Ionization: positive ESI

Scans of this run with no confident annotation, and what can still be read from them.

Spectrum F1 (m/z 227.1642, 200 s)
149.0598 = 1000, 90.9766 = 986, 127.0755 = 646 <C7H11O2+>, 123.0805 = 409 <C8H11O+>, 109.1013 = 408 <C8H13+>, 151.1116 = 380 <C10H15O+ (loss of C3H8O2)>, 99.0441 = 379 <C5H7O2+>, 83.0492 = 345 <C5H7O+>, 133.1013 = 314 <C10H13+ (loss of C3H10O3)>, 191.1070 = 298
Assignment: C13H23O3+; most likely C13H22O3 as [M+H]+. No structure assigned. Confidence 0.95.

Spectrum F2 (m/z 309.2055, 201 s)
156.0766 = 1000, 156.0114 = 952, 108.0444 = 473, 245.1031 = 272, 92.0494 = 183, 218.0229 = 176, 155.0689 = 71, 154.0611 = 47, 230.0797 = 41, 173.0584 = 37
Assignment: Composition C18H29O4+; not identified further. This scan alone may not settle the call. Much of the strong signal is not assigned to this ion.

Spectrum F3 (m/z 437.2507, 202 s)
437.2502 = 1000 <precursor>, 245.1382 = 153 <C12H21O5+>, 217.1434 = 151 <C11H21O4+>, 125.0962 = 117 <C8H13O+>, 123.0805 = 89 <C8H11O+>, 189.1123 = 84 <C9H17O4+>, 107.0854 = 78 <C8H11+>, 151.0754 = 73 <C9H11O2+>, 171.1013 = 71 <C9H15O3+>, 135.0809 = 65 <C9H11O+>
Assignment: Tentative composition C22H38NaO7+. The call may need more than this one scan. Confidence 0.63.

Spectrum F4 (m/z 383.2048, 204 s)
123.0417 = 1000 <C5H8NaO2+>, 59.0496 = 918 <C3H7O+>, 383.2039 = 438 <precursor>, 117.0911 = 249 <C6H13O2+>, 99.0441 = 142 <C5H7O2+>, 107.0856 = 123 <C8H11+>, 167.0681 = 100 <C7H12NaO3+>, 83.0492 = 93 <C5H7O+>, 123.0806 = 89 <C8H11O+>, 135.0802 = 85 <C9H11O+>
Assignment: Tentative composition C18H32NaO7+. This ion alone may not settle the call. Confidence 0.68.

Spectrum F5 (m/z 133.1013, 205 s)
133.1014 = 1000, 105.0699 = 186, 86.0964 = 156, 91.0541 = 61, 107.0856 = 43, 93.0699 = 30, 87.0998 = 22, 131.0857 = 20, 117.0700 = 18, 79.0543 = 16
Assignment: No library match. Formula: undetermined. Losses from the precursor: C2H4 to 105.0699, C3H6 to 91.0541. Fragments with one fitting formula: 131.0857 C10H11+, 117.0700 C9H9+, 107.0856 C8H11+, 105.0699 C8H9+, 93.0699 C7H9+, 91.0541 C7H7+, 79.0543 C6H7+. Possible markers: 91.0541 (benzyl or tropylium).

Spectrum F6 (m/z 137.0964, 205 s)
137.0964 = 1000 <precursor>, 95.0855 = 243 <C7H11+ (loss of C2H2O)>, 109.1012 = 205 <C8H13+ (loss of CO)>, 122.0727 = 173 <C8H10O+•>, 81.0700 = 165 <C6H9+ (loss of C3H4O)>, 67.0545 = 154 <C5H7+ (loss of C4H6O)>, 128.9510 = 94, 56.9653 = 87, 119.0857 = 81 <C9H11+ (loss of H2O)>, 91.0543 = 74 <C7H7+ (loss of C2H6O)>
Assignment: C9H13O+; most likely C9H12O as [M+H]+. No structure assigned. Confidence 0.75.

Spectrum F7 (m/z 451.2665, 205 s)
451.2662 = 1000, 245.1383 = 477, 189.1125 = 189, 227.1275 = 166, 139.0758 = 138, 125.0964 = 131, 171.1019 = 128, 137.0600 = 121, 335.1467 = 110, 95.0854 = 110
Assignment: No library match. Ranked ion formulas (unconfirmed): C23H40NaO7+ (score 0.21, explains 96%). Fragments with one fitting formula: 171.1019 C9H15O3+, 139.0758 C8H11O2+, 137.0600 C8H9O2+, 125.0964 C8H13O+, 95.0854 C7H11+.

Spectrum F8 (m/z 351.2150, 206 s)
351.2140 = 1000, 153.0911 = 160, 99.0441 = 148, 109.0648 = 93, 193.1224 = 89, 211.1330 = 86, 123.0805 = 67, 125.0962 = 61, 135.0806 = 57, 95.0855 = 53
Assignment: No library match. Ranked ion formulas (unconfirmed): C18H32NaO5+ (score 0.18, explains 96%). Fragments with one fitting formula: 153.0911 C9H13O2+, 135.0806 C9H11O+, 125.0962 C8H13O+, 123.0805 C8H11O+, 109.0648 C7H9O+, 99.0441 C5H7O2+, 95.0855 C7H11+.

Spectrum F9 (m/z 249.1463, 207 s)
249.1462 = 1000 <precursor>, 93.0698 = 82 <C7H9+>, 133.1014 = 76 <C10H13+>, 59.0496 = 73 <C3H7O+>, 107.0855 = 71 <C8H11+>, 91.8885 = 70, 57.0340 = 69 <C3H5O+>, 135.0807 = 64 <C9H11O+>, 121.0650 = 57 <C8H9O+>, 137.0966 = 54 <C9H13O+>
Assignment: C13H22NaO3+; most likely C13H22O3 as [M+Na]+. No structure assigned. This ion alone may not settle the call. Confidence 0.85.

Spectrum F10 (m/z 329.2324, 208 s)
169.0860 = 1000 <C9H13O3+>, 209.1174 = 698, 123.0806 = 638 <C8H11O+>, 295.1902 = 553 <C17H27O4+ (loss of CH6O)>, 127.1119 = 492 <C8H15O+>, 155.1068 = 485 <C9H15O2+>, 189.1275 = 479, 127.0756 = 473 <C7H11O2+>, 313.1645 = 389, 141.0912 = 380 <C8H13O2+>
Assignment: Tentative composition C18H33O5+. Confidence 0.87.

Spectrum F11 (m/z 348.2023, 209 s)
313.1645 = 1000 <C16H25O6+ (loss of H2O + NH3)>, 189.1124 = 621 <C9H17O4+>, 125.0963 = 615 <C8H13O+>, 125.0599 = 458 <C7H9O2+>, 97.0649 = 377 <C6H9O+>, 295.1536 = 373 <C16H23O5+ (loss of 2 H2O + NH3)>, 97.1012 = 314 <C7H13+>, 107.0856 = 278 <C8H11+>, 81.0700 = 237 <C6H9+>, 171.1015 = 229 <C9H15O3+>
Assignment: C16H30NO7+; most likely C16H26O7 as [M+NH4]+. No structure assigned. Confidence 0.84.
Structure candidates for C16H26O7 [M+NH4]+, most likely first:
- O=C(O)CCCCCCCC(=O)OC(=O)CCCCCC(=O)O (in silico) 0.11
- other 0.89

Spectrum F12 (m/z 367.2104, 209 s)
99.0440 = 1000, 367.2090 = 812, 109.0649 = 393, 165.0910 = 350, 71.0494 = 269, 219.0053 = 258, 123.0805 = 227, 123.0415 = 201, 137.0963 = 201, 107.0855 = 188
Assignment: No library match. Ranked ion formulas (unconfirmed): C20H31O6+ (score 0.64, explains 86%). Under C20H31O6+: main product ions: 165.0910 C10H13O2+, 137.0963 C9H13O+, 123.0805 C8H11O+, 109.0649 C7H9O+, 107.0855 C8H11+, 99.0440 C5H7O2+, 71.0494 C4H7O+.

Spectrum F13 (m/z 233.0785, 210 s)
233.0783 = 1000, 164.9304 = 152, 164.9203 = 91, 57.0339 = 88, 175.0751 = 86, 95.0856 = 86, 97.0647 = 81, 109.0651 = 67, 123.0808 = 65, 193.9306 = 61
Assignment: Tentative composition C11H14NaO4+. This scan alone may not settle the call.

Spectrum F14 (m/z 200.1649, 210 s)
128.9509 = 1000, 131.9744 = 906, 81.0700 = 900 <C6H9+>, 95.0855 = 863 <C7H11+>, 85.0648 = 582 <C5H9O+>, 147.1169 = 501 <C11H15+ (loss of 2 H2O + NH3)>, 128.1436 = 480, 165.1273 = 415 <C11H17O+ (loss of H2O + NH3)>, 146.9612 = 397, 135.9456 = 373
Assignment: Tentative composition C11H22NO2+. This scan alone may not settle the call. Confidence 0.81.

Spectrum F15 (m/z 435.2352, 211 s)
435.2349 = 1000 <precursor>, 89.0597 = 93 <C4H9O2+>, 141.0913 = 86 <C8H13O2+>, 231.1221 = 83 <C11H19O5+>, 133.1019 = 74 <C10H13+>, 245.1376 = 68 <C12H21O5+>, 81.0700 = 68 <C6H9+>, 107.0854 = 66 <C8H11+>, 205.0864 = 65 <C12H13O3+>, 167.0701 = 64 <C9H11O3+>
Assignment: Tentative composition C22H36NaO7+. Confidence 0.57.
